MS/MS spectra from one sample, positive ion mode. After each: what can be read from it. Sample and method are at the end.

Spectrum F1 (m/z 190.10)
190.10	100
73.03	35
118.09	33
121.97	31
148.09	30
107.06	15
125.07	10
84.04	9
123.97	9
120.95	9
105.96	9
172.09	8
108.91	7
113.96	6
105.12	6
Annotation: C10H12N3O+; most likely C10H11N3O as [M+H]+. No structure assigned. Elutes at 1022 s.

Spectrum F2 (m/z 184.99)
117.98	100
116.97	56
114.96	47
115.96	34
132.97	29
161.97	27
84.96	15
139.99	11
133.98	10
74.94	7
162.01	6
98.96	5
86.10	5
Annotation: Likely inorganic or metal-containing ion. Elutes at 1012 s.

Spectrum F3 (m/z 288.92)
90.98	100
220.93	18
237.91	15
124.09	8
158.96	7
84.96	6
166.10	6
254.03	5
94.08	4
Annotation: Likely inorganic or metal-containing ion. Elutes at 1029 s.

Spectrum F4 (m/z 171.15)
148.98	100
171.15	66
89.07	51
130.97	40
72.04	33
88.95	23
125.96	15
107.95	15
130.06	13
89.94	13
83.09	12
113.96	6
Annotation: Best ion formula, uncertain: C9H19N2O+. Elutes at 1028 s.

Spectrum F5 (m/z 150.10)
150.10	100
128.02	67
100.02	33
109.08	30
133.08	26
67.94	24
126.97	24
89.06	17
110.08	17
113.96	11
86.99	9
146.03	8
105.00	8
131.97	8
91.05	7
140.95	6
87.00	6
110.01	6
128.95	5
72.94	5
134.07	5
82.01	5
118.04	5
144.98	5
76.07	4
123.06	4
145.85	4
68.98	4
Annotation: Best ion formula, uncertain: C8H12N3+. Elutes at 1010 s.

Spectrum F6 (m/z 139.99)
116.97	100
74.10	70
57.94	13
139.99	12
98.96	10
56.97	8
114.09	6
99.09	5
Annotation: Likely inorganic or metal-containing ion. A better scan would help confirm this. Elutes at 1025 s.

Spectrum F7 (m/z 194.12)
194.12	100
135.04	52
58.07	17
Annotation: [M]+ of C11H16NO2; best candidate, uncertain: (4-carboxyphenyl)methyl-trimethylazanium, C[N+](C)(C)Cc1ccc(C(=O)O)cc1. Elutes at 1016 s.
Possible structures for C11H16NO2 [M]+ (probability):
- (4-carboxyphenyl)methyl-trimethylazanium, C[N+](C)(C)Cc1ccc(C(=O)O)cc1, p=0.58
- (3-carboxyphenyl)methyl-trimethylazanium, C[N+](C)(C)Cc1cccc(C(=O)O)c1, p=0.06
- something else, p=0.36

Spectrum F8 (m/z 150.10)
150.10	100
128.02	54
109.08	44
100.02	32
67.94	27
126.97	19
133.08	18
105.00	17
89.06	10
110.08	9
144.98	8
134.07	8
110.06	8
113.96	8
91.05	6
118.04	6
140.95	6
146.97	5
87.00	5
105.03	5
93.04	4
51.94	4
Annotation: Best ion formula, uncertain: C8H12N3+. Elutes at 1030 s.

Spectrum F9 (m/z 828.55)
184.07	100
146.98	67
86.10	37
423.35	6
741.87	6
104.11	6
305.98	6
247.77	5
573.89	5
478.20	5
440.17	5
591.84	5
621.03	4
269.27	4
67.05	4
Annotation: Best ion formula, uncertain: C46H80NNaO8P+. The call may need more than this one scan. Elutes at 1031 s.

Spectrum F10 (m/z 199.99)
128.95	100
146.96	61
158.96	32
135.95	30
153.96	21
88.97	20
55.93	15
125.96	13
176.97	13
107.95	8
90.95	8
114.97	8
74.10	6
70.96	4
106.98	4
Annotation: Likely inorganic or metal-containing ion. Elutes at 1010 s.

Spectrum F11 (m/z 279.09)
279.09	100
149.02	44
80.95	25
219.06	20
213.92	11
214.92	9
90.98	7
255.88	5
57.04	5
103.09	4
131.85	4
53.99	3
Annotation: Best ion formula, uncertain: C18H16OP+. Elutes at 1016 s.

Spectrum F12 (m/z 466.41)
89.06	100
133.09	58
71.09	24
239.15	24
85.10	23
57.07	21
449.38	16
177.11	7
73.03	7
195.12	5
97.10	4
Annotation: Tentatively CCCCCCCCCCCCCCCOCCOCCOCCOCCOCCO or a related isomer (C25H52O6, [M+NH4]+). A better scan would help confirm this. Elutes at 1008 s.
Possible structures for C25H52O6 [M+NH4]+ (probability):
- CCCCCCCCCCCCCCCOCCOCCOCCOCCOCCO, p=0.52
- something else, p=0.48

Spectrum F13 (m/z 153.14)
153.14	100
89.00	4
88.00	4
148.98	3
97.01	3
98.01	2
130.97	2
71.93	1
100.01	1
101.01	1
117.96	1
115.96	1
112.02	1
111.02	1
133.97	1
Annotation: Best ion formula, uncertain: C9H17N2+. This ion alone may not settle the call. Elutes at 1009 s.

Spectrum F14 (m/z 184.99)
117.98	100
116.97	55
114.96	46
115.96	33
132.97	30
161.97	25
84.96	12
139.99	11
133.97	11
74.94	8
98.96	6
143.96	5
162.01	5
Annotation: Likely inorganic or metal-containing ion. Elutes at 1033 s.

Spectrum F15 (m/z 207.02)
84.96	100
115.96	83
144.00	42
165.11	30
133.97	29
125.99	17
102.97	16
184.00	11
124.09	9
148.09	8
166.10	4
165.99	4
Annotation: Likely inorganic or metal-containing ion. Elutes at 1027 s.

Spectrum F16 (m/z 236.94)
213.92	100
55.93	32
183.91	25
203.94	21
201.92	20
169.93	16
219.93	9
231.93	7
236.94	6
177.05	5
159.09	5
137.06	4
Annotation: Likely inorganic or metal-containing ion. Elutes at 1011 s.

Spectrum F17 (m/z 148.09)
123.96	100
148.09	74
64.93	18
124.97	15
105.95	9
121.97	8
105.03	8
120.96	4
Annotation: Likely inorganic or metal-containing ion. A better scan would help confirm this. Elutes at 1020 s.

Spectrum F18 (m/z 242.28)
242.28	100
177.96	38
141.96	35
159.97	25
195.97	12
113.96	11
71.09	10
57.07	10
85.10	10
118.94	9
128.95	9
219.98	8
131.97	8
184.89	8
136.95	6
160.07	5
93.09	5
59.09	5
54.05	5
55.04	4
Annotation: Best ion formula, uncertain: C16H36N+. Elutes at 1011 s.

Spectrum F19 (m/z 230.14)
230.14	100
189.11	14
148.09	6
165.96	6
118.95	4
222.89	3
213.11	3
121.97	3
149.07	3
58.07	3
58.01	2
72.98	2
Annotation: Ion formula C12H16N5+; adduct and structure open. A better scan would help confirm this. Elutes at 1014 s.

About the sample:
Instrument: Q-Exactive plus
Run type: blank
Dataset: MassFuser evaluation - NIH and NIST datasets
Keywords: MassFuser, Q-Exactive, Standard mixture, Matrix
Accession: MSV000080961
